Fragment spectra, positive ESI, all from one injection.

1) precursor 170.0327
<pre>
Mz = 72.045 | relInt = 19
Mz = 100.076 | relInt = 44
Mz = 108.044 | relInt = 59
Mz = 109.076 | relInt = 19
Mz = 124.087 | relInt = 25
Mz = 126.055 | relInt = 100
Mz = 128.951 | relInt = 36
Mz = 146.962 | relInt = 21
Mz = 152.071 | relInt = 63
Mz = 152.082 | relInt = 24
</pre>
Likely inorganic or metal-containing ion. A better scan would help confirm this. RT = 0.3 min

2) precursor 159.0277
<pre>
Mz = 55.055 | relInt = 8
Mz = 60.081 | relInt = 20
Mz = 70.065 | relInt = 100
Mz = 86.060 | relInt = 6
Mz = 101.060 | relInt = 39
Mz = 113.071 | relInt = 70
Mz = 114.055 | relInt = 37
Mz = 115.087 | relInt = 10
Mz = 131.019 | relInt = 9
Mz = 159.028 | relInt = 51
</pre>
Ion formula probably C5H4N4NaO+. May be an in-source fragment. Some main peaks are unassigned, so the spectrum may be mixed. RT = 0.3 min

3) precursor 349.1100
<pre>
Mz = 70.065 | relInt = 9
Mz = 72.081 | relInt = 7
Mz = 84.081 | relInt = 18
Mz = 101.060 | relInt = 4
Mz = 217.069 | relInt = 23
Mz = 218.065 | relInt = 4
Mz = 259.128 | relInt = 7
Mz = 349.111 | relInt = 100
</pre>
Mass differences fit C5H8O4 to 217.069. Small ions: 101.060 C5H9O2+, 84.081 C5H10N+, 72.081 C4H10N+, 70.065 C4H8N+. RT = 0.4 min

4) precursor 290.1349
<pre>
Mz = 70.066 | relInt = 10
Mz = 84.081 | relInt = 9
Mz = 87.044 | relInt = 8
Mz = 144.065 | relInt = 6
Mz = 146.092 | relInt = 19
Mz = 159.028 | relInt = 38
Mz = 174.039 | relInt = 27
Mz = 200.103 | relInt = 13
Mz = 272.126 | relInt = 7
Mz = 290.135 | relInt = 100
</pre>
Ion formula probably C11H20N3O6+. A better scan would help confirm this. RT = 0.4 min.
Peaks: 290.135 = C11H20N3O6+ (precursor); 200.103 = C8H14N3O3+ loss of C3H6O3; 146.092 = C5H12N3O2+ loss of C6H8O4; 144.065 = C6H10NO3+ loss of C5H10N2O3; 87.044 = C4H7O2+; 84.081 = C5H10N+; 70.066 = C4H8N+

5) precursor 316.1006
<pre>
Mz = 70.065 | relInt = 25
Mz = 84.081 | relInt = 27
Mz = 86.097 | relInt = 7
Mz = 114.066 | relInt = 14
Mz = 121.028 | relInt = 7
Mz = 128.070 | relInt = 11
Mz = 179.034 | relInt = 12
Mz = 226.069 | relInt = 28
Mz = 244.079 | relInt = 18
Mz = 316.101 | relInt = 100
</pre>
Likely N-Acetylmuramic Acid, CC(=O)NC1C(O)OC(CO)C(O)C1OC(C)C(=O)O (C11H19NO8, [M+Na]+). Class: Organooxygen compounds. RT = 0.4 min.
Structure candidates for C11H19NO8 [M+Na]+, most likely first: N-Acetylmuramic Acid, CC(=O)NC1C(O)OC(CO)C(O)C1OC(C)C(=O)O 0.87; other 0.13
Peaks: 316.101 = C11H19NNaO8+ (precursor); 244.079 = C8H15NNaO6+ loss of C3H4O2; 226.069 = C8H13NNaO5+ loss of C3H6O3; 179.034 = C9H7O4+ loss of C2H12NNaO4; 128.070 = C6H10NO2+ loss of C5H9NaO6; 121.028 = C7H5O2+ loss of C4H14NNaO6; 86.097 = C5H12N+; 84.081 = C5H10N+; 70.065 = C4H8N+

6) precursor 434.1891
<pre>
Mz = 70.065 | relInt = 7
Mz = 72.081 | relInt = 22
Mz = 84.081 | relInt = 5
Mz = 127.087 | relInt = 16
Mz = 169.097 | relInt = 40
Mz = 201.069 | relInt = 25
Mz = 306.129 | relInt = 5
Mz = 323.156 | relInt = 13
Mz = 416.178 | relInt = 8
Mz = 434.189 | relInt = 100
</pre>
Likely formula C17H31N5O4S2 ([M+H]+, ion C17H32N5O4S2+). Class: Carboxylic acids and derivatives. RT = 0.4 min.
Peaks: 434.189 = C17H32N5O4S2+ (precursor); 416.178 = C17H30N5O3S2+ loss of H2O; 323.156 = C12H27N4O2S2+ loss of C5H5NO2; 306.129 = C12H24N3O2S2+ loss of C5H8N2O2; 169.097 = C8H13N2O2+; 127.087 = C6H11N2O+; 84.081 = C5H10N+; 72.081 = C4H10N+; 70.065 = C4H8N+

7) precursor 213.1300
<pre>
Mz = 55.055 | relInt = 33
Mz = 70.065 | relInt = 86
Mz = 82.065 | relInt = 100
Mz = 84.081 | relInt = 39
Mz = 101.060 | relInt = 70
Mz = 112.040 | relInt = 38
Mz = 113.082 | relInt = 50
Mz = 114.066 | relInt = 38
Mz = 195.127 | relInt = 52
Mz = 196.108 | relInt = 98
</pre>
Small ions: 55.055 C4H7+. RT = 0.4 min

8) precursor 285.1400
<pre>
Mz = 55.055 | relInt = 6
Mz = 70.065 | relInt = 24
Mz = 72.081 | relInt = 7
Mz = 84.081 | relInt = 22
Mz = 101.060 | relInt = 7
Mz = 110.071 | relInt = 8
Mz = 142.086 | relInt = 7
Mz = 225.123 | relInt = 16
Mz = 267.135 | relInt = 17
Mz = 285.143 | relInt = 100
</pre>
Small ions: 110.071 C5H8N3+, 84.081 C5H10N+, 72.081 C4H10N+, 70.065 C4H8N+, 55.055 C4H7+. RT = 0.4 min

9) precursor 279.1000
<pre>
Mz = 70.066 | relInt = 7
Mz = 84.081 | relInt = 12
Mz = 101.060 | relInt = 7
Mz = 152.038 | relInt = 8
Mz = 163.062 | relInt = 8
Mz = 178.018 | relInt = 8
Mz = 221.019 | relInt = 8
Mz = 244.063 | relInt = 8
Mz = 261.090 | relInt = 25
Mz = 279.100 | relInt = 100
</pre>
Likely formula C10H18N2O5S ([M+H]+, ion C10H19N2O5S+). Class: Carboxylic acids and derivatives. A better scan would help confirm this. RT = 0.4 min.
Structure candidates for C10H18N2O5S [M+H]+, most likely first: gamma-Glutamylmethionine, CSCCC(NC(=O)CCC(N)C(=O)O)C(=O)O 0.17; Met-Glu, CSCCC(N)C(=O)NC(CCC(=O)O)C(=O)O 0.13; other 0.70
Peaks: 279.100 = C10H19N2O5S+ (precursor); 261.090 = C10H17N2O4S+ loss of H2O; 244.063 = C10H14NO4S+ loss of H2O + NH3; 178.018 = C5H8NO4S+ loss of C5H11NO; 163.062 = C9H9NO2+•; 152.038 = C4H10NO3S+ loss of C6H9NO2; 101.060 = C5H9O2+ loss of C5H10N2O3S; 84.081 = C5H10N+ loss of C5H9NO5S; 70.066 = C4H8N+

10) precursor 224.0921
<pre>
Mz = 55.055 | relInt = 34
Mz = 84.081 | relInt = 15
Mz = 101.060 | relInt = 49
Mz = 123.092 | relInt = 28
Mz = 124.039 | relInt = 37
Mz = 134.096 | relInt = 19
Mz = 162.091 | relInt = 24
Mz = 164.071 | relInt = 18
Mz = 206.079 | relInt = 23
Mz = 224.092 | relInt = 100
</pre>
Ion formula probably C11H14NO4+. RT = 0.4 min.
Peaks: 224.092 = C11H14NO4+ (precursor); 164.071 = C9H10NO2+ loss of C2H4O2; 162.091 = C10H12NO+ loss of CH2O3; 134.096 = C9H12N+ loss of C2H2O4; 124.039 = C6H6NO2+ loss of C5H8O2; 101.060 = C5H9O2+ loss of C6H5NO2; 84.081 = C5H10N+ loss of C6H4O4; 55.055 = C4H7+ loss of C7H7NO4

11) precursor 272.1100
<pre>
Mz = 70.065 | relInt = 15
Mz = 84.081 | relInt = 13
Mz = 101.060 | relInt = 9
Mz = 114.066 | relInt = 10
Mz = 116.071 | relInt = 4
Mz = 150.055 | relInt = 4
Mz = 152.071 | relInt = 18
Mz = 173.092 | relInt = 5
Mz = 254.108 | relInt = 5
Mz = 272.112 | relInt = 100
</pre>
Ion formula probably C10H19NNaO6+. This ion alone may not settle the call. RT = 0.4 min.
Peaks: 272.112 = C10H19NNaO6+ (precursor); 152.071 = C8H10NO2+ loss of C2H9NaO4; 150.055 = C8H8NO2+ loss of C2H11NaO4; 116.071 = C5H10NO2+ loss of C5H9NaO4; 101.060 = C5H9O2+ loss of C5H10NNaO4; 84.081 = C5H10N+ loss of C5H9NaO6; 70.065 = C4H8N+

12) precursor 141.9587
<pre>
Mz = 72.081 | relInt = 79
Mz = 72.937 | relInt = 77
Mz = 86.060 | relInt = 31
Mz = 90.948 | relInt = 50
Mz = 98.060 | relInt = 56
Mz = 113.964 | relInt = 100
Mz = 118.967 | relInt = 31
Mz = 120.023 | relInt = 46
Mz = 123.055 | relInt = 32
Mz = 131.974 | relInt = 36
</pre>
Reads as iron adduct ion (FeC3H4NO2+). A better scan would help confirm this. RT = 0.4 min

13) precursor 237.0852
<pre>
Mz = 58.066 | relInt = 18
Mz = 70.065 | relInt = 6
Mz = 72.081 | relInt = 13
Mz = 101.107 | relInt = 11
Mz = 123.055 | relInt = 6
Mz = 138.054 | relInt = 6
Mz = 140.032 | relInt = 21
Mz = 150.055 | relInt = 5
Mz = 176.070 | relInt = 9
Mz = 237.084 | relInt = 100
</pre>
Ion formula probably C9H14N2NaO4+. Class: Carboxylic acids and derivatives. RT = 0.4 min.
Peaks: 237.084 = C9H14N2NaO4+ (precursor); 150.055 = C8H8NO2+ loss of CH6NNaO2; 140.032 = C4H7NNaO3+ loss of C5H7NO; 138.054 = C7H8NO2+ loss of C2H6NNaO2; 123.055 = C6H7N2O+ loss of C3H7NaO3; 101.107 = C5H13N2+ loss of C4HNaO4; 72.081 = C4H10N+ loss of C5H4NNaO4; 70.065 = C4H8N+ loss of C5H6NNaO4; 58.066 = C3H8N+ loss of C6H6NNaO4

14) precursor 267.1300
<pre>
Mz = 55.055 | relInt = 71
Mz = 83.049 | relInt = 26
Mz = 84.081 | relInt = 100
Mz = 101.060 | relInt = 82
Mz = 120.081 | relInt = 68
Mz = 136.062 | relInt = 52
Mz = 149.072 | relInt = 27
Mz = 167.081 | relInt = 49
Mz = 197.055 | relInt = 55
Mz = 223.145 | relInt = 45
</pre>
Small ions: 136.062 C5H6N5+, 101.060 C5H9O2+, 84.081 C5H10N+, 83.049 C5H7O+, 55.055 C4H7+. Formula candidates: C8H19N4O6+, score 0.23. RT = 0.4 min

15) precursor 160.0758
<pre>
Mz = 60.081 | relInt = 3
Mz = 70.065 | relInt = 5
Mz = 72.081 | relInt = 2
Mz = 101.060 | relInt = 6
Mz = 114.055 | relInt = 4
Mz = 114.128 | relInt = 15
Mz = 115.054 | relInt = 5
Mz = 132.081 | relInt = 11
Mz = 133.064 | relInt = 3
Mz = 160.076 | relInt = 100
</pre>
Likely formula C10H9NO ([M+H]+, ion C10H10NO+). RT = 0.4 min

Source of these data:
Source: Rattus
Instrument: Q Exactive
Preparation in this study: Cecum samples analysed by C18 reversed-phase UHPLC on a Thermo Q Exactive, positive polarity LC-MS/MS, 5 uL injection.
Material: cecum
Method: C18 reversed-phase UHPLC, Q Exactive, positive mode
Project: SEED - Rat Cecum
MassIVE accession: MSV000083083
